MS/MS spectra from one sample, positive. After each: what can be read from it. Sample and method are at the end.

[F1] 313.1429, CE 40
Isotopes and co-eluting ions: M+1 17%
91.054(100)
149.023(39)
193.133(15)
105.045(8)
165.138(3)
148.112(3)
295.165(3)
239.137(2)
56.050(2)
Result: Small ions: 105.045 C6H5N2+, 91.054 C7H7+. tR 191 s.

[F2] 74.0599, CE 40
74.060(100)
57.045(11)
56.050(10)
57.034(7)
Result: C3H8NO+; most likely C3H7NO as [M+H]+. No structure assigned. Estimated probability 0.85. The spectrum may be mixed. tR 186 s.
Peaks:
  56.050 C3H6N+ loss of H2O
  57.034 C3H5O+ loss of NH3
  74.060 precursor
Candidates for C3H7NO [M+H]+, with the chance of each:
  Aminoacetone, CC(=O)CN (51%)
  other (49%)

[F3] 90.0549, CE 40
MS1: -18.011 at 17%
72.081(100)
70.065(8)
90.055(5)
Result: Ion formula C3H8NO2+; adduct and structure open. Some main peaks are unassigned, so the spectrum may be mixed. tR 190 s.

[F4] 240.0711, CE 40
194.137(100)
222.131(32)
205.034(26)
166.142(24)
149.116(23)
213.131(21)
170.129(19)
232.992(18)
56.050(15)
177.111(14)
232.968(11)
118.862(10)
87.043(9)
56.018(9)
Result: Losses from the precursor: H2O + NH3 to 205.034. tR 189 s.

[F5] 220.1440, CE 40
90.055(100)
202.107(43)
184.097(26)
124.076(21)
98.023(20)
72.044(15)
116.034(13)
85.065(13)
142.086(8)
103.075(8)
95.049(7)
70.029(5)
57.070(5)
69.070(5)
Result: Small ions: 124.076 C7H10NO+, 95.049 C6H7O+, 85.065 C5H9O+, 72.044 C3H6NO+, 70.029 C3H4NO+, 69.070 C5H9+, 57.070 C4H9+. The spectrum may be mixed. tR 190 s.

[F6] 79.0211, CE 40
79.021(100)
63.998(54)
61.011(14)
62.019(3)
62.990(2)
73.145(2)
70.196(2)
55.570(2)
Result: Likely Dimethyl sulfoxide, C[S+](C)[O-] or a close isomer (C2H6OS, [M+H]+). Estimated probability 0.87. tR 190 s.
Peaks:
  61.011 C2H5S+ loss of H2O
  62.990 CH3OS+ loss of CH4
  79.021 precursor
Candidates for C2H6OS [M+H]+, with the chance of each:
  Dimethyl sulfoxide, C[S+](C)[O-] (45%)
  other (55%)

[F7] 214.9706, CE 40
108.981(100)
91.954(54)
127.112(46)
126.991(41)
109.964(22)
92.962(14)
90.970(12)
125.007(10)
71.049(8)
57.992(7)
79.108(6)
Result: Likely inorganic or metal-containing ion. Estimated probability 0.80. The spectrum may be mixed. tR 189 s.

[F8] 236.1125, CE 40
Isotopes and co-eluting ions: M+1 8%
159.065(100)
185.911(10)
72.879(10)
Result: [M+NH4]+ of C9H14O6; a weak lead is triacetin, CC(=O)OCC(COC(C)=O)OC(C)=O or something close to it. Estimated probability 0.52. tR 185 s.
Peaks:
  159.065 C7H11O4+ loss of C2H7NO2
Candidates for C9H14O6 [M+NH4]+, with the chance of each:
  triacetin, CC(=O)OCC(COC(C)=O)OC(C)=O (41%)
  other (59%)

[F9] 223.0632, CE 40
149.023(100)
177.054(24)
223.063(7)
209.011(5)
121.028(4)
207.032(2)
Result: Probably not a sample metabolite as such: calcium adduct ion, CaC10H15O3+. Estimated probability 0.57. The spectrum may be mixed. tR 191 s.

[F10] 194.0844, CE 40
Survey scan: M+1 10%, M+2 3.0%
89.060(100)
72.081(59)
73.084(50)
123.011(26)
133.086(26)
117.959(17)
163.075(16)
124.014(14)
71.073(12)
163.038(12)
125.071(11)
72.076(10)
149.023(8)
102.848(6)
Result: Best ion formula, uncertain: C7H16NO3S+. Estimated probability 0.73. tR 189 s.
Peaks:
  72.081 C4H10N+ loss of C3H6O3S
  89.060 C4H9O2+ loss of C3H7NOS
  123.011 C3H7O3S+ loss of C4H9N
  133.086 C6H13O3+ loss of CH3NS

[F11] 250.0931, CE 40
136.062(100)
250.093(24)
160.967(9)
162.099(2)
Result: C10H12N5O3+; most likely C10H11N5O3 as [M+H]+. No structure assigned. Estimated probability 0.84. tR 181 s.
Peaks:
  136.062 C5H6N5+ loss of C5H6O3
  250.093 precursor
Candidates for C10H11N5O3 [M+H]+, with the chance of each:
  Nc1ncnc2c1ncn2C1OC(CO)C=C1O (10%)
  Nc1ncnc2c1ncn2C1C=C(O)C(CO)O1 (in silico) (6%)
  Nc1ncnc2c1ncn2C1OC(CO)C2OC21 (3%)
  other (81%)

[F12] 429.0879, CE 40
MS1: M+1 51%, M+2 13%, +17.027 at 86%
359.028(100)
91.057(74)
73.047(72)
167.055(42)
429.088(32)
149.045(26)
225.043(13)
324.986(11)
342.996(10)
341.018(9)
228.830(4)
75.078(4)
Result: Likely siloxane background ion. Estimated probability 0.95. tR 186 s.

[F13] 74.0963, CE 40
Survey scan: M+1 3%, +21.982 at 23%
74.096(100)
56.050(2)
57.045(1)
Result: Best ion formula, uncertain: C4H12N+. May be an in-source fragment. tR 185 s.

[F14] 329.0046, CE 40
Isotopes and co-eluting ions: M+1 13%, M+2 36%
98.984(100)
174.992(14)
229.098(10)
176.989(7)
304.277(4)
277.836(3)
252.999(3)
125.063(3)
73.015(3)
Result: Candidate ion formulas, none certain: C6H11N4O8P2+ (score 0.14, explains 57%). tR 188 s.

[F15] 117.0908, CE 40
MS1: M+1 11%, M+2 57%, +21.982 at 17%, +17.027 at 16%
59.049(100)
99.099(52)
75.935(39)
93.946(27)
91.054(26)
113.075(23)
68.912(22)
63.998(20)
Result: Ion formula C6H13O2+; adduct and structure open. tR 189 s.

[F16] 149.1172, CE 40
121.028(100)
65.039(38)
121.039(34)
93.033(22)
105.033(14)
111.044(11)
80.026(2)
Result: Best ion formula, uncertain: C7H17O3+. The spectrum may be mixed. tR 190 s.

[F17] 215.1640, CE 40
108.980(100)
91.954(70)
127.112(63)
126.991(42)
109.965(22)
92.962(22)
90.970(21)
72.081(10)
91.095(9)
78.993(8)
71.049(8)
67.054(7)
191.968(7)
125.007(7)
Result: Best ion formula, uncertain: C12H23O3+. Some main peaks are unassigned, so the spectrum may be mixed. The spectrum may be mixed. tR 187 s.

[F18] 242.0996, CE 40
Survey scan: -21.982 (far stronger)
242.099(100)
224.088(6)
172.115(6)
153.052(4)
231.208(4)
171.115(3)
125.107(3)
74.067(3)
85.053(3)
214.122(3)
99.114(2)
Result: Best ion formula, uncertain: C9H17NNaO5+. tR 188 s.

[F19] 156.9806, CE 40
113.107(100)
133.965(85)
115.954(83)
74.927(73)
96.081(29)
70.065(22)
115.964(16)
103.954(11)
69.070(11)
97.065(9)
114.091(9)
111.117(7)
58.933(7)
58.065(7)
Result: No annotation. The spectrum may be mixed. tR 182 s.

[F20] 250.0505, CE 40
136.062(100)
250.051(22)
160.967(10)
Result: Best ion formula, uncertain: C7H17KNO4S+. Another ion of the same compound would help confirm this. The spectrum may be mixed. tR 183 s.

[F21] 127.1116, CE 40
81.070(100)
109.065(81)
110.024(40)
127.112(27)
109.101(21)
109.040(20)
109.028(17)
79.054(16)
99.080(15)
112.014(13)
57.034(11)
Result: Ion formula C8H15O+; adduct and structure open. Another ion of the same compound would help confirm this. The spectrum may be mixed. tR 188 s.

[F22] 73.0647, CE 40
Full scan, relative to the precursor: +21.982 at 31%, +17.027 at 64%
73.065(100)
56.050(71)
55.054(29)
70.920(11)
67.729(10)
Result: C4H9O+; most likely C4H8O as [M+H]+. No structure assigned. tR 189 s.

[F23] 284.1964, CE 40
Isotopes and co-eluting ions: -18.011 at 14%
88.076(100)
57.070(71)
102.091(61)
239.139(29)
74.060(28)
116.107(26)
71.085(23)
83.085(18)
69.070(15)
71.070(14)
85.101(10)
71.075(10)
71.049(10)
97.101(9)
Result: Best ion formula, uncertain: C14H26N3O3+. This spectrum alone may not be enough to confirm it. Estimated probability 0.80. tR 180 s.
Peaks:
  57.070 C4H9+
  69.070 C5H9+
  71.049 C4H7O+
  71.085 C5H11+
  74.060 C3H8NO+
  83.085 C6H11+
  85.101 C6H13+ loss of C8H13N3O3
  88.076 C4H10NO+ loss of C10H16N2O2
  97.101 C7H13+ loss of C7H13N3O3
  102.091 C5H12NO+ loss of C9H14N2O2
  116.107 C6H14NO+ loss of C8H12N2O2
  239.139 C12H19N2O3+ loss of C2H7N

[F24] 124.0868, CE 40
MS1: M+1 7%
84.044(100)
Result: Best ion formula, uncertain: C6H10N3+. Some main peaks are unassigned, so the spectrum may be mixed. tR 183 s.

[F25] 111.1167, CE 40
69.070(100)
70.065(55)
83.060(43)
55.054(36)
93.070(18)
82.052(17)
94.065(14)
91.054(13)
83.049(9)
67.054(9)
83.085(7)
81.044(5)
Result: Losses from the precursor: C3H6 to 69.070, C4H8 to 55.054. Small ions: 83.085 C6H11+, 69.070 C5H9+, 67.054 C5H7+, 55.054 C4H7+. The spectrum may be mixed. tR 183 s.

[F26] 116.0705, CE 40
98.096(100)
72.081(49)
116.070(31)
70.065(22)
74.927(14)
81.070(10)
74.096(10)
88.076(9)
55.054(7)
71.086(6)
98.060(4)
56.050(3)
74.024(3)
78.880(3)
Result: Ion formula C5H10NO2+; adduct and structure open. May be an in-source fragment. The spectrum may be mixed. tR 190 s.

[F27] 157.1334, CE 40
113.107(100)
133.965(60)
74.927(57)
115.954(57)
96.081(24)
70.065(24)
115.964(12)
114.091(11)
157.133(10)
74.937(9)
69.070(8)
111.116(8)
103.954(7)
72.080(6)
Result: Ion formula C8H17N2O+; adduct and structure open. Some main peaks are unassigned, so the spectrum may be mixed. The spectrum may be mixed. tR 184 s.

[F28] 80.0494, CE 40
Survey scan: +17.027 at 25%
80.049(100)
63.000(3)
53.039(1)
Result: Best ion formula, uncertain: C5H6N+. May be an in-source fragment. tR 182 s.

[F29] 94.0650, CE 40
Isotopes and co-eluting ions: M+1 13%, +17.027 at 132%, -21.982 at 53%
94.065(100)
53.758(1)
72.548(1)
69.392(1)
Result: Best ion formula, uncertain: C6H8N+. Another ion of the same compound would help confirm this. tR 189 s.

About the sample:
Acquired on: Thermo Q Exactive HF-X Orbitrap
Method: data-dependent MS/MS, positive mode
Run type: pooled QC
This injection: chromatography: HILIC; SeQuant ZIC- pHILIC (150 x 2.1mm,5um); material: Brain
Data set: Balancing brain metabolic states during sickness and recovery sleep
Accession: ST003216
